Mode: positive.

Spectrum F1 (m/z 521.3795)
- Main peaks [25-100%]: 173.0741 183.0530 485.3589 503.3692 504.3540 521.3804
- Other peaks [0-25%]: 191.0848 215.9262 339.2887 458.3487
Precursor loses NH3 to 504.3540, 2 H2O to 485.3589. RT 775 s.

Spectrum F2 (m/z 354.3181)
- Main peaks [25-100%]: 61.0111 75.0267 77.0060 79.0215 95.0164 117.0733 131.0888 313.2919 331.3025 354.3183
No confident match or formula. RT 776 s.

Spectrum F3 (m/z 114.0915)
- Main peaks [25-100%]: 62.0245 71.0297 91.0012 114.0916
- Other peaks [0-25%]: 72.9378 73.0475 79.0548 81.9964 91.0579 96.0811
Tentative composition C6H12NO+. May be an in-source fragment. Much of the strong signal is not assigned to this ion. RT 776 s.

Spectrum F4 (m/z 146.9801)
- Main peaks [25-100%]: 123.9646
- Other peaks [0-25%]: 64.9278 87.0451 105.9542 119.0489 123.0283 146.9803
Probably not a sample metabolite as such: magnesium adduct ion, MgC2H4N2O2Cl+. RT 777 s.

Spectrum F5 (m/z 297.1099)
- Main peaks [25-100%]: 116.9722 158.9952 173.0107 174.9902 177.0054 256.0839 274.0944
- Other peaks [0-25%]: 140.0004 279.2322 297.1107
Not annotated. RT 777 s.

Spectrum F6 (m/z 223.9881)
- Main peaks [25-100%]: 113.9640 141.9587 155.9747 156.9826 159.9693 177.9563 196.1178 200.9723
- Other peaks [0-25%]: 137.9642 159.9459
Reads as inorganic or metal-containing ion. RT 777 s.

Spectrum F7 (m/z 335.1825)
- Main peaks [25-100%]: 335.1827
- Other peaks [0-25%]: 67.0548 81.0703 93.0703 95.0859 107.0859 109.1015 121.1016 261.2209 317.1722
Tentative composition C17H28NaO5+. RT 778 s.
Peak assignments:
  m/z 67.0548 C5H7+
  m/z 81.0703 C6H9+
  m/z 93.0703 C7H9+
  m/z 95.0859 C7H11+
  m/z 107.0859 C8H11+
  m/z 109.1015 C8H13+
  m/z 121.1016 C9H13+
  m/z 317.1722 C17H26NaO4+ (H2O lost)
  m/z 335.1827 C17H28NaO5+ precursor

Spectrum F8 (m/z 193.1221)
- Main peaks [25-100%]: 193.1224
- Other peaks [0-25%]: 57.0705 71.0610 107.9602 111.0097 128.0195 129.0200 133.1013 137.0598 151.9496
C12H17O2+; most likely C12H16O2 as [M+H]+. No structure assigned. RT 778 s.
Peak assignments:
  m/z 57.0705 C4H9+
  m/z 133.1013 C10H13+ (C2H4O2 lost)
  m/z 137.0598 C8H9O2+ (C4H8 lost)
  m/z 193.1224 C12H17O2+ precursor

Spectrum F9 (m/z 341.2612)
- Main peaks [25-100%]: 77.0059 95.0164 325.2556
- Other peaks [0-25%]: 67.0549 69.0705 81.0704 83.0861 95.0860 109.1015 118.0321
Fragments with one fitting formula: 109.1015 C8H13+, 95.0860 C7H11+, 83.0861 C6H11+, 81.0704 C6H9+, 69.0705 C5H9+, 67.0549 C5H7+. RT 779 s.

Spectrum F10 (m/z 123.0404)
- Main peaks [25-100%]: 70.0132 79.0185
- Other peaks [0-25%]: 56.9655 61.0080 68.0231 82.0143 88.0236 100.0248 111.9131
Probably not a sample metabolite as such: magnesium adduct ion, MgC4H7N2O+. RT 780 s.

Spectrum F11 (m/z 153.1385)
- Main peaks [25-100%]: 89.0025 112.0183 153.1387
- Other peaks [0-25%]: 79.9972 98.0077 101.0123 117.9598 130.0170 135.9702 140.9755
Composition C9H17N2+; not identified further. Another ion of the same compound would help confirm this. Much of the strong signal is not assigned to this ion. RT 780 s.

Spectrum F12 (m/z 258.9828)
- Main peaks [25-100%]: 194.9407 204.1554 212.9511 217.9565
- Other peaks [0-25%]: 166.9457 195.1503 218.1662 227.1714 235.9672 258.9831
Reads as inorganic or metal-containing ion. RT 781 s.

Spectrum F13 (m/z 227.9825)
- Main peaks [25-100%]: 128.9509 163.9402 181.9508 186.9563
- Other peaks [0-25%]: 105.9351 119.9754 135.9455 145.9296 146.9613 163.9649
Reads as inorganic or metal-containing ion. RT 781 s.

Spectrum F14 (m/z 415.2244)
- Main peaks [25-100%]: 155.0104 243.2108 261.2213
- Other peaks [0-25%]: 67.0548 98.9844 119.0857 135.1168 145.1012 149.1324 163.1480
Tentative composition C21H36O6P+. Another ion of the same compound would help confirm this. RT 782 s.
Peak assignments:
  m/z 67.0548 C5H7+
  m/z 98.9844 H4O4P+
  m/z 119.0857 C9H11+
  m/z 135.1168 C10H15+
  m/z 145.1012 C11H13+
  m/z 149.1324 C11H17+
  m/z 155.0104 C3H8O5P+
  m/z 163.1480 C12H19+
  m/z 243.2108 C18H27+
  m/z 261.2213 C18H29O+

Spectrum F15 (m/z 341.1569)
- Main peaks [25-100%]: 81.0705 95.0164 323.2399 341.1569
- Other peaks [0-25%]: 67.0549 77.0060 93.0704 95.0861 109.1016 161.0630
Tentative composition C15H26NaO7+. This spectrum alone may not be enough to confirm it. RT 783 s.

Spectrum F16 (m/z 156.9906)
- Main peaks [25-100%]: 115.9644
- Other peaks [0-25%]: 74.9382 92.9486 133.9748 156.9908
Reads as inorganic or metal-containing ion. RT 784 s.

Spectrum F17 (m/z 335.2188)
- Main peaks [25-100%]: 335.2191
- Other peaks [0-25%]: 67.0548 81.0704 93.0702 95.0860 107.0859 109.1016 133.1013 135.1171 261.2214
C18H32NaO4+; most likely C18H32O4 as [M+Na]+. No structure assigned. RT 785 s.
Peak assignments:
  m/z 67.0548 C5H7+
  m/z 81.0704 C6H9+
  m/z 93.0702 C7H9+
  m/z 95.0860 C7H11+
  m/z 107.0859 C8H11+
  m/z 109.1016 C8H13+
  m/z 133.1013 C10H13+
  m/z 135.1171 C10H15+
  m/z 261.2214 C18H29O+ (H3NaO3 lost)
  m/z 335.2191 C18H32NaO4+ precursor

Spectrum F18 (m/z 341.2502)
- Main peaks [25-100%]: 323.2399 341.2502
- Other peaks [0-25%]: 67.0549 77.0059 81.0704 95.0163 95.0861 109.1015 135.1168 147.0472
Precursor loses H2O to 323.2399. Fragments with one fitting formula: 135.1168 C10H15+, 109.1015 C8H13+, 95.0861 C7H11+, 81.0704 C6H9+, 67.0549 C5H7+. RT 785 s.

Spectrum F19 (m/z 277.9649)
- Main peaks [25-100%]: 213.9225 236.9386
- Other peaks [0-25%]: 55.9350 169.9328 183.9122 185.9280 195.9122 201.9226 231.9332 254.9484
Reads as inorganic or metal-containing ion. RT 787 s.

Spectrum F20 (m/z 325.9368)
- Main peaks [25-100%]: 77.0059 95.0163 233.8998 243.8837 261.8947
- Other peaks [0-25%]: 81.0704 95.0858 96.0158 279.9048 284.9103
Reads as inorganic or metal-containing ion. This scan alone may not settle the call. RT 788 s.

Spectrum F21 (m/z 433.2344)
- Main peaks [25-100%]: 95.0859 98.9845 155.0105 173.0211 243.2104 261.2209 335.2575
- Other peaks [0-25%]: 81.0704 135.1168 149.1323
Composition C21H38O7P+; not identified further. Class: Glycerophospholipids. RT 788 s.
Peak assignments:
  m/z 81.0704 C6H9+
  m/z 95.0859 C7H11+
  m/z 98.9845 H4O4P+
  m/z 135.1168 C10H15+
  m/z 149.1323 C11H17+
  m/z 155.0105 C3H8O5P+
  m/z 173.0211 C3H10O6P+

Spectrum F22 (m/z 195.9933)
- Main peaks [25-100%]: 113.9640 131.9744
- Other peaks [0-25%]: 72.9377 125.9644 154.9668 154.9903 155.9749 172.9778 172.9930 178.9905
Reads as inorganic or metal-containing ion. RT 789 s.

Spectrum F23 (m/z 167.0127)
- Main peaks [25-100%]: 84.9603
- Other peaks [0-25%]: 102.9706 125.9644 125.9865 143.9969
Reads as inorganic or metal-containing ion. RT 790 s.

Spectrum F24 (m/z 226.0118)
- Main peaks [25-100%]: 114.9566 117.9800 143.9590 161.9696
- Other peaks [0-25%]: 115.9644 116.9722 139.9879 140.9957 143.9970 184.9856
Reads as inorganic or metal-containing ion. RT 791 s.

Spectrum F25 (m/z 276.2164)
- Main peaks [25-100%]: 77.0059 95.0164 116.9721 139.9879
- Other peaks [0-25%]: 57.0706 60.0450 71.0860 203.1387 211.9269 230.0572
Fragments with one fitting formula: 71.0860 C5H11+, 60.0450 C2H6NO+, 57.0706 C4H9+. RT 791 s.

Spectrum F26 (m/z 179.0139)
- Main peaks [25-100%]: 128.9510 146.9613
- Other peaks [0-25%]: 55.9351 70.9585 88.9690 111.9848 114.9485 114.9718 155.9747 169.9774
Reads as inorganic or metal-containing ion. RT 791 s.

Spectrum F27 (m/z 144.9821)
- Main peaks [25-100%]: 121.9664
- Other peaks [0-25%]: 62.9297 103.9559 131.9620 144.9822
Reads as inorganic or metal-containing ion. RT 793 s.

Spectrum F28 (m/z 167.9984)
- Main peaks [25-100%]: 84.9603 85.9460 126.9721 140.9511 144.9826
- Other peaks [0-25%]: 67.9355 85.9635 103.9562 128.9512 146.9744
Reads as inorganic or metal-containing ion. RT 793 s.

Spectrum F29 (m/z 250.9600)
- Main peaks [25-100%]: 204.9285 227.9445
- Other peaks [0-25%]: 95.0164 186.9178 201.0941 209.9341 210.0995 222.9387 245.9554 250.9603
Reads as inorganic or metal-containing ion. RT 794 s.

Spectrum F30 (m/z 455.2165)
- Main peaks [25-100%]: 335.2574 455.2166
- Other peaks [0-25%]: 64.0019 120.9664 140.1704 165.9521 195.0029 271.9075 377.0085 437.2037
A weak lead: LPA 18:3, C21H37O7P, [M+Na]+. RT 794 s.

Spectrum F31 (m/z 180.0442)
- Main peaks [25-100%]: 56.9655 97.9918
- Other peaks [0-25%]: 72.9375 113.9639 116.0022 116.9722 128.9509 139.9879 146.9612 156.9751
Probably not a sample metabolite as such: calcium adduct ion, CaC6H10N3O+. RT 796 s.

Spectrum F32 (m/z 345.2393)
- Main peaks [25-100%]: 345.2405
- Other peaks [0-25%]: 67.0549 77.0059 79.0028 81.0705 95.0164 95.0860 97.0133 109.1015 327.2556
Fragments with one fitting formula: 109.1015 C8H13+, 95.0860 C7H11+, 81.0705 C6H9+, 67.0549 C5H7+. RT 796 s.

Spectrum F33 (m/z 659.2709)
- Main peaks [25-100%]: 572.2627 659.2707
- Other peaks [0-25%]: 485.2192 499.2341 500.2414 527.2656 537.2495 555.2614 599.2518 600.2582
Tentative composition C35H39N4O9+. RT 797 s.
Peak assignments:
  m/z 500.2414 C26H34N3O7+
  m/z 599.2518 C33H35N4O7+ (C2H4O2 lost)
  m/z 659.2707 C35H39N4O9+ precursor

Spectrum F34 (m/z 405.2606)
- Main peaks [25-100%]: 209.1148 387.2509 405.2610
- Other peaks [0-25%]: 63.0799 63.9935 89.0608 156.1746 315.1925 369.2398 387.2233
C22H38NaO5+; most likely C22H38O5 as [M+Na]+. No structure assigned. RT 798 s.
Peak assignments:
  m/z 209.1148 C10H18NaO3+
  m/z 387.2509 C22H36NaO4+ (H2O lost)
  m/z 405.2610 C22H38NaO5+ precursor
Possible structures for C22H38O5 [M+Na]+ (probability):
  misoprostol, CCCCC(C)(O)CC=CC1C(O)CC(=O)C1CCCCCCC(=O)OC, p=38%
  15(R)-15-methyl Prostaglandin F2-alpha methyl ester, CCCCCC(C)(O)C=CC1C(O)CC(O)C1CC=CCCCC(=O)OC, p=5%
  something else, p=57%

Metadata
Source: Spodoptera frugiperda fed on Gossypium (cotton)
Acquired on: Q Exactive
Preparation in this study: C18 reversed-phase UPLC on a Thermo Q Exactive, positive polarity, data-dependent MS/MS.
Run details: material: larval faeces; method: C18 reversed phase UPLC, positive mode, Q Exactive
Study: Massive Cotton pos gutcontent faeces
